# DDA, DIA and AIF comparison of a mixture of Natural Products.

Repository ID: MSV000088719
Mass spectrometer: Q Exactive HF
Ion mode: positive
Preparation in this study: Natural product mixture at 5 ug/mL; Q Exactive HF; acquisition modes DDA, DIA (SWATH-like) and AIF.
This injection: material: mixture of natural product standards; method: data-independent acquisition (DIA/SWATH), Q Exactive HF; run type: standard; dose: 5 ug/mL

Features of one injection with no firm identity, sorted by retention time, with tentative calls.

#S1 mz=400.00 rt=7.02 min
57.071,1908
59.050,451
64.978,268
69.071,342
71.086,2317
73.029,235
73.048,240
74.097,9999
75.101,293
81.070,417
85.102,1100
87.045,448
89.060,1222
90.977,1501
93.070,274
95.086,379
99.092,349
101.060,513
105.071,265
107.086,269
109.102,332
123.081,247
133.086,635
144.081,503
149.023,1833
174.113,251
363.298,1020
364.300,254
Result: Fragments with one fitting formula: 144.081 C10H10N+, 133.086 C6H13O3+, 101.060 C5H9O2+, 89.060 C4H9O2+, 85.102 C6H13+, 74.097 C4H12N+.

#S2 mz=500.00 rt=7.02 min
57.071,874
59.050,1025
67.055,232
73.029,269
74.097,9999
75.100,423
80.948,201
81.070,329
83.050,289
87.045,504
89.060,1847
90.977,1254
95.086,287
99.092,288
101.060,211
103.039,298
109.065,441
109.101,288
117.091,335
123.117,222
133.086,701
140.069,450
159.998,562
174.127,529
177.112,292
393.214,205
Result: Fragments with one fitting formula: 133.086 C6H13O3+, 89.060 C4H9O2+, 87.045 C4H7O2+, 74.097 C4H12N+. Often a marker: 89.060 (polyethylene glycol unit); isomers are possible.

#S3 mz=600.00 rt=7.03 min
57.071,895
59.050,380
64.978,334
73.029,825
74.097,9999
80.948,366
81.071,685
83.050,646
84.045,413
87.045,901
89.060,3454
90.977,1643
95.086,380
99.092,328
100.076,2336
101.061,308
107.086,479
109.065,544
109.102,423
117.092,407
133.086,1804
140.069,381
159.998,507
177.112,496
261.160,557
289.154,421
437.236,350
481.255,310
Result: Fragments with one fitting formula: 133.086 C6H13O3+, 109.065 C7H9O+, 100.076 C5H10NO+, 89.060 C4H9O2+, 87.045 C4H7O2+, 83.050 C5H7O+, 74.097 C4H12N+, 73.029 C3H5O2+. Often a marker: 133.086 (polyethylene glycol unit), 89.060 (polyethylene glycol unit); isomers are possible.

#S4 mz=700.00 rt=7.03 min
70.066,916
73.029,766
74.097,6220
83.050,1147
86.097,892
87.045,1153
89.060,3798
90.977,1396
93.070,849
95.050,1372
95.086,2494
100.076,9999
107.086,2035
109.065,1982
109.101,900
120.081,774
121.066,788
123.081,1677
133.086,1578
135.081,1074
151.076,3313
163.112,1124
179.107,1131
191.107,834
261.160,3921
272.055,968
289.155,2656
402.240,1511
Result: Fragments with one fitting formula: 163.112 C11H15O+, 151.076 C9H11O2+, 135.081 C9H11O+, 133.086 C6H13O3+, 123.081 C8H11O+, 120.081 C8H10N+, 109.101 C8H13+, 109.065 C7H9O+, 107.086 C8H11+, 100.076 C5H10NO+, 95.086 C7H11+, 95.050 C6H7O+, 93.070 C7H9+, 89.060 C4H9O2+, 87.045 C4H7O2+, 86.097 C5H12N+, 74.097 C4H12N+. Often a marker: 133.086 (polyethylene glycol unit), 89.060 (polyethylene glycol unit); isomers are possible.

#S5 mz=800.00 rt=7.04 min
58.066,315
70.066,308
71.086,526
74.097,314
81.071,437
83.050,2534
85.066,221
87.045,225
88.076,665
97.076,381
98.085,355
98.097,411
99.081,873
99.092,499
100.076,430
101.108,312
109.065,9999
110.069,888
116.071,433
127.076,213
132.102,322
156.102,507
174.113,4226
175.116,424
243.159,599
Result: Fragments with one fitting formula: 174.113 C8H16NO3+, 156.102 C8H14NO2+, 109.065 C7H9O+, 99.081 C6H11O+, 88.076 C4H10NO+, 83.050 C5H7O+, 71.086 C5H11+.

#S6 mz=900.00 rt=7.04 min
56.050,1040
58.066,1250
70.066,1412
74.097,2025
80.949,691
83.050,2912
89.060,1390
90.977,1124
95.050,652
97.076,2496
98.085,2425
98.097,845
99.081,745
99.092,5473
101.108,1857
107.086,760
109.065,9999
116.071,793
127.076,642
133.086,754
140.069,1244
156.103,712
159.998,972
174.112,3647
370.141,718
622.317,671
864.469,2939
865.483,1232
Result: Fragments with one fitting formula: 133.086 C6H13O3+, 127.076 C7H11O2+, 116.071 C5H10NO2+, 109.065 C7H9O+, 107.086 C8H11+, 101.108 C5H13N2+, 99.092 C5H11N2+, 99.081 C6H11O+, 98.097 C6H12N+, 97.076 C5H9N2+, 95.050 C6H7O+, 89.060 C4H9O2+, 83.050 C5H7O+.

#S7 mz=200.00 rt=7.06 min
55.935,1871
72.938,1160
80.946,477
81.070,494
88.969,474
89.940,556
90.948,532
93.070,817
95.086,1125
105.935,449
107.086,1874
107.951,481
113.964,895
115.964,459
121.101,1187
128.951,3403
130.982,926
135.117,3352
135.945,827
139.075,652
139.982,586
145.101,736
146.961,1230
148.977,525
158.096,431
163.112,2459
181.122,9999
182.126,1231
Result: Reads as inorganic or metal-containing ion. A better scan would help confirm this.

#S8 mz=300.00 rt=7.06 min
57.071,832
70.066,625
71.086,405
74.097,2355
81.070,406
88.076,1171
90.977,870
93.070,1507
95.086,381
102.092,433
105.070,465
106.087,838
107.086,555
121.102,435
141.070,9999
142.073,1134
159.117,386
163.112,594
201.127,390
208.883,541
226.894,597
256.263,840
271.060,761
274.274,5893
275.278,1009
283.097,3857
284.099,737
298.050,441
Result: Fragments with one fitting formula: 93.070 C7H9+, 88.076 C4H10NO+, 74.097 C4H12N+, 70.066 C4H8N+.

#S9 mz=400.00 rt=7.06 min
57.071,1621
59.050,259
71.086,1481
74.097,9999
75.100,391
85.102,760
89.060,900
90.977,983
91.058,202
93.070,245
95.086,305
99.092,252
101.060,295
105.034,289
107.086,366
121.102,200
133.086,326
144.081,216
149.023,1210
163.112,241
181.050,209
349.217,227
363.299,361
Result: Fragments with one fitting formula: 89.060 C4H9O2+, 85.102 C6H13+, 74.097 C4H12N+, 71.086 C5H11+.

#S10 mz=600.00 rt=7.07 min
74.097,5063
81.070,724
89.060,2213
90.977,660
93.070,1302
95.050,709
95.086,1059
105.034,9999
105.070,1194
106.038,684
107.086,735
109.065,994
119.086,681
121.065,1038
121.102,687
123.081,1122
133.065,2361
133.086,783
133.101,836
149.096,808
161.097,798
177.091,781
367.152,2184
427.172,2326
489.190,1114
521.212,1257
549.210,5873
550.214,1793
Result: Fragments with one fitting formula: 149.096 C10H13O+, 133.101 C10H13+, 133.086 C6H13O3+, 123.081 C8H11O+, 121.102 C9H13+, 121.065 C8H9O+, 119.086 C9H11+, 109.065 C7H9O+, 107.086 C8H11+, 105.070 C8H9+, 95.086 C7H11+, 95.050 C6H7O+, 93.070 C7H9+, 89.060 C4H9O2+, 81.070 C6H9+, 74.097 C4H12N+. Often a marker: 89.060 (polyethylene glycol unit); isomers are possible.

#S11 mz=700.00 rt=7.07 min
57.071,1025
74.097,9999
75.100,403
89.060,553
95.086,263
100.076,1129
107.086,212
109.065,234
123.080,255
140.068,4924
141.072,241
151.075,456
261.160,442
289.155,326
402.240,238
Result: Fragments with one fitting formula: 100.076 C5H10NO+, 89.060 C4H9O2+, 74.097 C4H12N+.

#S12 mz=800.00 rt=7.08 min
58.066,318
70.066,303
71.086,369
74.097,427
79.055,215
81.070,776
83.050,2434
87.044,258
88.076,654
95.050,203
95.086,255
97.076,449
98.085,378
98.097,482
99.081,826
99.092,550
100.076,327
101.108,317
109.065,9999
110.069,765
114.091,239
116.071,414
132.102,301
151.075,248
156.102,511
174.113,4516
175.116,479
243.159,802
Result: Fragments with one fitting formula: 174.113 C8H16NO3+, 156.102 C8H14NO2+, 109.065 C7H9O+, 99.092 C5H11N2+, 99.081 C6H11O+, 88.076 C4H10NO+, 83.050 C5H7O+, 81.070 C6H9+.

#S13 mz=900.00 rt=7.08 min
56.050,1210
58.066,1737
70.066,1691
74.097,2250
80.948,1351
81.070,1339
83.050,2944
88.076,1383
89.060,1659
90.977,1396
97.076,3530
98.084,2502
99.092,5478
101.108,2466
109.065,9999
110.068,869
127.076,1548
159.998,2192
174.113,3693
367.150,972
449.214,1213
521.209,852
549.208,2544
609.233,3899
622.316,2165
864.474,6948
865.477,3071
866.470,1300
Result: Fragments with one fitting formula: 174.113 C8H16NO3+, 127.076 C7H11O2+, 109.065 C7H9O+, 101.108 C5H13N2+, 99.092 C5H11N2+, 97.076 C5H9N2+, 89.060 C4H9O2+, 88.076 C4H10NO+, 81.070 C6H9+, 74.097 C4H12N+, 70.066 C4H8N+. Often a marker: 89.060 (polyethylene glycol unit), 70.066 (proline immonium); isomers are possible.

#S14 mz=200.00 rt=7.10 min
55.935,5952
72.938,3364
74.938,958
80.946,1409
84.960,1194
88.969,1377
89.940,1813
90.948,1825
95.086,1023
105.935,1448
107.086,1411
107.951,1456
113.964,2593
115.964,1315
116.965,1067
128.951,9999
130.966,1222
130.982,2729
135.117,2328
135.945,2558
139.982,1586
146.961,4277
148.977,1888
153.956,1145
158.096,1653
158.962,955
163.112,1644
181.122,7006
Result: Reads as inorganic or metal-containing ion.

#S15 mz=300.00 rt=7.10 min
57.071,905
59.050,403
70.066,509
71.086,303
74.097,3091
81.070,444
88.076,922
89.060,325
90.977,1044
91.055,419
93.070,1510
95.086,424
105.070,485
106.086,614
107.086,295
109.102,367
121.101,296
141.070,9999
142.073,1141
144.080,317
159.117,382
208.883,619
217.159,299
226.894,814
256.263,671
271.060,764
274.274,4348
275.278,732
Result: Fragments with one fitting formula: 93.070 C7H9+, 88.076 C4H10NO+, 74.097 C4H12N+, 70.066 C4H8N+.

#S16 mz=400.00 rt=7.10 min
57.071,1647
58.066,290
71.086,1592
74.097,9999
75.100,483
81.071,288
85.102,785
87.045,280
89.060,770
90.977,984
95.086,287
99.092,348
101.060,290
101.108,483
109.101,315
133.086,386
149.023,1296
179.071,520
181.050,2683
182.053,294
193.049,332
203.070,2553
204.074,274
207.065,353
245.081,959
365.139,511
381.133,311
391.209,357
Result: Fragments with one fitting formula: 89.060 C4H9O2+, 85.102 C6H13+, 74.097 C4H12N+, 71.086 C5H11+.

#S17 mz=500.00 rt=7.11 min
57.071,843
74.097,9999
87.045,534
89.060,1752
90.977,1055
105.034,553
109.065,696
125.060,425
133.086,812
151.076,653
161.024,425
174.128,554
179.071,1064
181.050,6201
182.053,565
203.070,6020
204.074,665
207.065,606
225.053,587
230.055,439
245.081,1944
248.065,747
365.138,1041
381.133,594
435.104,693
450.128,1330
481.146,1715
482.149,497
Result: Fragments with one fitting formula: 174.128 C12H16N+, 133.086 C6H13O3+, 109.065 C7H9O+, 89.060 C4H9O2+, 87.045 C4H7O2+, 74.097 C4H12N+. Often a marker: 89.060 (polyethylene glycol unit); isomers are possible.

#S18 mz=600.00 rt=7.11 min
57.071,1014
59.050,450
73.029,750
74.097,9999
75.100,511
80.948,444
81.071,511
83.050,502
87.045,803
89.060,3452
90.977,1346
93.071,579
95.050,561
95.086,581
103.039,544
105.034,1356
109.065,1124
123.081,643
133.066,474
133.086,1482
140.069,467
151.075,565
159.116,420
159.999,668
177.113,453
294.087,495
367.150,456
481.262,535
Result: Fragments with one fitting formula: 133.086 C6H13O3+, 123.081 C8H11O+, 109.065 C7H9O+, 103.039 C4H7O3+, 95.086 C7H11+, 95.050 C6H7O+, 93.071 C7H9+, 89.060 C4H9O2+, 87.045 C4H7O2+, 83.050 C5H7O+, 81.071 C6H9+, 74.097 C4H12N+, 73.029 C3H5O2+. Often a marker: 89.060 (polyethylene glycol unit); isomers are possible.

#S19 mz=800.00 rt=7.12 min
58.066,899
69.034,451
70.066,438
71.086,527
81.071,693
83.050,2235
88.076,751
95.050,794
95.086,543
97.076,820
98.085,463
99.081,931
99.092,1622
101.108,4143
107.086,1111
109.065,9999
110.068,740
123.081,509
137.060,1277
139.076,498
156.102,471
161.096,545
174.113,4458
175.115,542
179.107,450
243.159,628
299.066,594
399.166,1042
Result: Fragments with one fitting formula: 174.113 C8H16NO3+, 123.081 C8H11O+, 109.065 C7H9O+, 107.086 C8H11+, 101.108 C5H13N2+, 99.092 C5H11N2+, 99.081 C6H11O+, 97.076 C5H9N2+, 95.086 C7H11+, 95.050 C6H7O+, 88.076 C4H10NO+, 83.050 C5H7O+, 81.071 C6H9+.
